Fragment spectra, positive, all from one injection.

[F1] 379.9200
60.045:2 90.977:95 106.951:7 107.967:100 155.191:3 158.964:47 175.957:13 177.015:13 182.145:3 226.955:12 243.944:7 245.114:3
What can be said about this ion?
Reads as inorganic or metal-containing ion. Elutes at 445 s.

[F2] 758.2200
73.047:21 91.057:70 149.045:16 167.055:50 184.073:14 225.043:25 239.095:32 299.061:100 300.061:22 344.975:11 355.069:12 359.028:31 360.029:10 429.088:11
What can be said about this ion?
Reads as siloxane background ion. Elutes at 438 s.

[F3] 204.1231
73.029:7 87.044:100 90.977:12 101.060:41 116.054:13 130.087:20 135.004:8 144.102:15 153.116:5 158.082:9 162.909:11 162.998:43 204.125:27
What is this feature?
Ion formula probably C9H18NO4+. Elutes at 431 s.
Fragment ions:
m/z 73.029 C3H5O2+ (loss of C6H13NO2)
m/z 87.044 C4H7O2+ (loss of C5H11NO2)
m/z 101.060 C5H9O2+ (loss of C4H9NO2)
m/z 144.102 C7H14NO2+ (loss of C2H4O2)
m/z 158.082 C7H12NO3+ (loss of C2H6O)
m/z 204.125 C9H18NO4+ (precursor)

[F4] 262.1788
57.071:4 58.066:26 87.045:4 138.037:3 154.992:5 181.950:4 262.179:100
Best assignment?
Composition C16H24NO2+; not identified further. A better scan would help confirm this. Elutes at 454 s.
Fragment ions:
m/z 57.071 C4H9+
m/z 58.066 C3H8N+
m/z 87.045 C4H7O2+ (loss of C12H17N)
m/z 262.179 C16H24NO2+ (precursor)

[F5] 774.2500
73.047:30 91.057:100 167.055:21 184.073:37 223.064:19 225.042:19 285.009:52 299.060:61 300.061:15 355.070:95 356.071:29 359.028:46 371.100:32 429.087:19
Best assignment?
Reads as siloxane background ion. Elutes at 419 s.

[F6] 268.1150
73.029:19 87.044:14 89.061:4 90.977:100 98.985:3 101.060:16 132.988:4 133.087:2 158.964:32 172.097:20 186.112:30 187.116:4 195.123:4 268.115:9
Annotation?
Unassigned. Elutes at 454 s.

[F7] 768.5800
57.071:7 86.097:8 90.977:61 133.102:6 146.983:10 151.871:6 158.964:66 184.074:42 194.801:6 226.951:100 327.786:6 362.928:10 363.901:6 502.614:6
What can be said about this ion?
Unassigned. Elutes at 418 s.

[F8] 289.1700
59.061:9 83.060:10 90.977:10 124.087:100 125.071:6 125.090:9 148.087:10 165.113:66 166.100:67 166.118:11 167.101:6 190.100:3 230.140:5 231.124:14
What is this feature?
Unknown. Elutes at 462 s.

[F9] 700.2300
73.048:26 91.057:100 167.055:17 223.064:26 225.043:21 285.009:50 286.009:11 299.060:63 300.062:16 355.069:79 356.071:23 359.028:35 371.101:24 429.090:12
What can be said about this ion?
Reads as siloxane background ion. Elutes at 385 s.

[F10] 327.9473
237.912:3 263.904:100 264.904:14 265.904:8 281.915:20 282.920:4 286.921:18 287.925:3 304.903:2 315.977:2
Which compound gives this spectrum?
Reads as inorganic or metal-containing ion. Elutes at 528 s.

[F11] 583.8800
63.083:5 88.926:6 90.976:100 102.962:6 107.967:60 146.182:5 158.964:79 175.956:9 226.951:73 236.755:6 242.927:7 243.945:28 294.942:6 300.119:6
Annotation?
Reads as inorganic or metal-containing ion. Elutes at 458 s.

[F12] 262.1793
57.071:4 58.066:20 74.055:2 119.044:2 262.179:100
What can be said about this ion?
Ion formula probably C16H24NO2+. Elutes at 426 s.
Chance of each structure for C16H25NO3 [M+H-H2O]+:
Axomadol, COc1cccc(C2(O)CC(O)CCC2CN(C)C)c1 0.30
not listed 0.70
Fragment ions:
m/z 57.071 C4H9+
m/z 58.066 C3H8N+
m/z 262.179 C16H24NO2+ (precursor)

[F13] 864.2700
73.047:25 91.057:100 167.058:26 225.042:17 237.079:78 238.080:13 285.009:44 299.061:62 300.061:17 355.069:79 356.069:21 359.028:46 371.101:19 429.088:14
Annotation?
Reads as siloxane background ion. Elutes at 429 s.

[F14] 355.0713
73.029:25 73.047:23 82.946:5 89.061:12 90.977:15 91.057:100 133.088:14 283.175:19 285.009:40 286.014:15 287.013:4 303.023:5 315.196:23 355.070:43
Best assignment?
Unknown. Elutes at 407 s.

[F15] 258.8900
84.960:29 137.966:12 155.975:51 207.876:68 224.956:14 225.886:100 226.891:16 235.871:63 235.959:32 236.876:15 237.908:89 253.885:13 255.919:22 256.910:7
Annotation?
Reads as inorganic or metal-containing ion. A better scan would help confirm this. Elutes at 467 s.

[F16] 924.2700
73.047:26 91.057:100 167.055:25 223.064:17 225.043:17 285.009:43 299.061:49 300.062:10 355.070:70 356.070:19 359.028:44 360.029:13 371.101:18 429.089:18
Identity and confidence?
Reads as siloxane background ion. Elutes at 389 s.

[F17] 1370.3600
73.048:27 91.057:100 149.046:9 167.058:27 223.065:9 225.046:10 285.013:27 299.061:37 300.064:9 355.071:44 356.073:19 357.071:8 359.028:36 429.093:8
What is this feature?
Reads as siloxane background ion. Elutes at 451 s.

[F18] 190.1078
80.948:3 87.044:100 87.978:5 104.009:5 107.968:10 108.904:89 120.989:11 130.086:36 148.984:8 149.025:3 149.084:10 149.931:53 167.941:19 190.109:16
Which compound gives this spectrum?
Composition C8H16NO4+; not identified further. Some main peaks are unassigned, so the spectrum may be mixed. Elutes at 423 s.

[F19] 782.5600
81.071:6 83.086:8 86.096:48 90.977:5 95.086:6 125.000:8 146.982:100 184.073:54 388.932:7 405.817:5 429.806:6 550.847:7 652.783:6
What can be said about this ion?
Ion C42H82NNaO8P+, likely [M+Na]+ of C42H82NO8P; structure open. Elutes at 458 s.
Fragment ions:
m/z 81.071 C6H9+
m/z 83.086 C6H11+
m/z 86.096 C5H12N+
m/z 95.086 C7H11+
m/z 146.982 C2H5NaO4P+

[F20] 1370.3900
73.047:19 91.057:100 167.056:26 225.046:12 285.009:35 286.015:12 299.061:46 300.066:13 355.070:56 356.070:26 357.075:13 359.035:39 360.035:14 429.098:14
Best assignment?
Reads as siloxane background ion. Elutes at 392 s.

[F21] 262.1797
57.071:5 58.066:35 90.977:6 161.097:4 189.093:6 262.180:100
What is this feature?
Ion formula probably C16H24NO2+. Elutes at 388 s.
Fragment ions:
m/z 57.071 C4H9+
m/z 58.066 C3H8N+
m/z 161.097 C11H13O+ (loss of C5H11NO)
m/z 262.180 C16H24NO2+ (precursor)

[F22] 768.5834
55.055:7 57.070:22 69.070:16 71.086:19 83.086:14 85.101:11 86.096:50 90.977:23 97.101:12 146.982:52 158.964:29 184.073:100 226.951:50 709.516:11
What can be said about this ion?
Probably PC O-36:4, C44H82NO7P, as [M+H]+. Elutes at 461 s.
Fragment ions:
m/z 55.055 C4H7+
m/z 57.070 C4H9+
m/z 69.070 C5H9+
m/z 71.086 C5H11+
m/z 83.086 C6H11+
m/z 85.101 C6H13+
m/z 86.096 C5H12N+
m/z 97.101 C7H13+
m/z 184.073 C5H15NO4P+
m/z 709.516 C41H74O7P+ (loss of C3H9N)

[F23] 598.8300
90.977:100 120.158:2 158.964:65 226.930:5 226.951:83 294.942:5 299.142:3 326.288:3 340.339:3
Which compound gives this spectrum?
Reads as inorganic or metal-containing ion. Elutes at 453 s.

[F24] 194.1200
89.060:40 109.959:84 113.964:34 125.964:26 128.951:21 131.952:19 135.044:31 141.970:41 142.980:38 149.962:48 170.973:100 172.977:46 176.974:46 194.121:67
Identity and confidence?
No annotation. Elutes at 501 s.

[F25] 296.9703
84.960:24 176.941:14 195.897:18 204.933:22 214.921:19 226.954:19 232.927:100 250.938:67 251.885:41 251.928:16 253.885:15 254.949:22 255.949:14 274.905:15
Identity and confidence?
Reads as inorganic or metal-containing ion. Elutes at 475 s.

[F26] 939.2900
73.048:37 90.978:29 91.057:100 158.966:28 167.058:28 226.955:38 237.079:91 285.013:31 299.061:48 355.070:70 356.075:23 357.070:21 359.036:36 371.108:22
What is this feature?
Reads as siloxane background ion. Elutes at 449 s.

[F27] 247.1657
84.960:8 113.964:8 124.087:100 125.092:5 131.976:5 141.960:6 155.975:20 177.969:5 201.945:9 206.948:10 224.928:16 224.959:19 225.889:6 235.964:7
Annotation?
Ion formula probably C12H19N6+. Elutes at 473 s.
Fragment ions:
m/z 124.087 C6H10N3+ (loss of C6H9N3)

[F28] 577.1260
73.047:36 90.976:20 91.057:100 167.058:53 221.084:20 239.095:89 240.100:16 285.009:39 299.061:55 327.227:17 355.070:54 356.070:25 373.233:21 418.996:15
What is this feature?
Reads as siloxane background ion. Elutes at 407 s.

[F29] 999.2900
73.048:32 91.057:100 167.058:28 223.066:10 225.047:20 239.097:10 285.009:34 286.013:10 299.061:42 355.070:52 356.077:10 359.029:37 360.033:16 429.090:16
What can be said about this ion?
Reads as siloxane background ion. Elutes at 400 s.

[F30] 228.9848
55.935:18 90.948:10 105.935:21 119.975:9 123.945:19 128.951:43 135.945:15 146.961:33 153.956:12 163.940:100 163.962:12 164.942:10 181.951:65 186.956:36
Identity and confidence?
Reads as inorganic or metal-containing ion. Elutes at 471 s.

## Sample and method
Instrument: Q Exactive
Preparation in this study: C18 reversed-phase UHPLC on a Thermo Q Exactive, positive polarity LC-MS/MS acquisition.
Run type: pooled QC
Method: C18 RP-UHPLC, positive mode, Q Exactive
Study: ONR HumanStudy
